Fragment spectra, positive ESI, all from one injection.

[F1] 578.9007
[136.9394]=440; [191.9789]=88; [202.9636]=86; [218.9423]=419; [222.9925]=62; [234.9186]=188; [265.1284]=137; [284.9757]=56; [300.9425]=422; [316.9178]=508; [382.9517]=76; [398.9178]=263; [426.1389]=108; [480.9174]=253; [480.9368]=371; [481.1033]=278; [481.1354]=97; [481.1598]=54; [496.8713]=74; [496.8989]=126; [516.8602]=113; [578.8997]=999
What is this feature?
Reads as inorganic or metal-containing ion. (p = 0.80). RT = 0.5 min

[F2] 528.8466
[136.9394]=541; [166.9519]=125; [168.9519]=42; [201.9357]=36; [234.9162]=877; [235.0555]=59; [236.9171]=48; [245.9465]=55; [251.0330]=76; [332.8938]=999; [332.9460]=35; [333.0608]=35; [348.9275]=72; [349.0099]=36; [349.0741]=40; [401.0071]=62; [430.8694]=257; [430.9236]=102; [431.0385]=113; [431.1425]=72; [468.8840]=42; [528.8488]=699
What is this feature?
Reads as inorganic or metal-containing ion. (p = 0.80). RT = 0.5 min

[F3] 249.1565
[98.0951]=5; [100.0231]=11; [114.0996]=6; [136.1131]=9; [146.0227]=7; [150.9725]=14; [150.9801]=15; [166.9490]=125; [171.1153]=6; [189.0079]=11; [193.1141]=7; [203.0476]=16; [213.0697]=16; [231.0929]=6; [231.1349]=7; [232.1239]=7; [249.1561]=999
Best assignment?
The ion is C12H22N2NaO2+. Another ion of the same compound would help confirm this. RT = 0.5 min

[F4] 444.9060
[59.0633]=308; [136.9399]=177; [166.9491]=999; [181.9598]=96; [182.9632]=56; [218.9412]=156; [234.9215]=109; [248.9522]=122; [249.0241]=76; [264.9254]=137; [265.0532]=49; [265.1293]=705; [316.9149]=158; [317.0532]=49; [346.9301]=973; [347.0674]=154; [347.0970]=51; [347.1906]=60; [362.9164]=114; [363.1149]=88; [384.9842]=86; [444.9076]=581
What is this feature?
Reads as inorganic or metal-containing ion. (p = 0.80). RT = 0.5 min

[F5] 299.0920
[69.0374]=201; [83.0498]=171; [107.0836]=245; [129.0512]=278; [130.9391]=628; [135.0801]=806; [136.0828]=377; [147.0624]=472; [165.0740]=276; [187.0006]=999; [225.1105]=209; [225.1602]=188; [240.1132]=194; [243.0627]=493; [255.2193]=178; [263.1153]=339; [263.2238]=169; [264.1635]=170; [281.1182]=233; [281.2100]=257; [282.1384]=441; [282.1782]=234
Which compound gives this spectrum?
Mass differences fit HCl to 263.1153. Fragments with one fitting formula: 83.0498 C5H7O+. RT = 0.5 min

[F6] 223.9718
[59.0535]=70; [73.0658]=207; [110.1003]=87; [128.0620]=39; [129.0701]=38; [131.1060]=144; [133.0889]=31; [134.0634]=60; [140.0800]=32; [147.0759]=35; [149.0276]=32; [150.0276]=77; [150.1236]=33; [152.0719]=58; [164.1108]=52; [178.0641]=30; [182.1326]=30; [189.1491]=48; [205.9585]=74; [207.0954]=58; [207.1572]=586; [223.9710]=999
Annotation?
Not annotated. RT = 0.5 min

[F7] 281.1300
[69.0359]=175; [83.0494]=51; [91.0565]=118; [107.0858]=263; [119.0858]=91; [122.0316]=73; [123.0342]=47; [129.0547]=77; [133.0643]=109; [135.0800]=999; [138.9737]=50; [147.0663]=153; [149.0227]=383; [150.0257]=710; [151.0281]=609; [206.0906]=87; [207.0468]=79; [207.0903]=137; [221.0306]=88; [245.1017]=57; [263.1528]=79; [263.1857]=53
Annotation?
Fragments with one fitting formula: 119.0858 C9H11+, 107.0858 C8H11+, 83.0494 C5H7O+. RT = 0.5 min

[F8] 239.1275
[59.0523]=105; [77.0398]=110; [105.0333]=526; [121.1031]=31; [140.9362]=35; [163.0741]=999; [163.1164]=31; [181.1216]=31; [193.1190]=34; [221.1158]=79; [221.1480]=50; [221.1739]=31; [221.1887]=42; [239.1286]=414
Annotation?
The ion is C13H19O4+. A better scan would help confirm this. RT = 0.5 min

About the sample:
Sample origin: Homo sapiens
Material: cells
Strain: HuH-7_Lok
Dose: 200 uM
Treatment: BSA-oleic acid
Genotype: empty vector
Time: 24 hours
Method: positive mode QTOF
Medium: delipidated serum DMEM
Dataset: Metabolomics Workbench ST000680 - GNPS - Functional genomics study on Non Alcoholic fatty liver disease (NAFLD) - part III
Keywords: Metabolomics Workbench, ST000680, MS analysis
MassIVE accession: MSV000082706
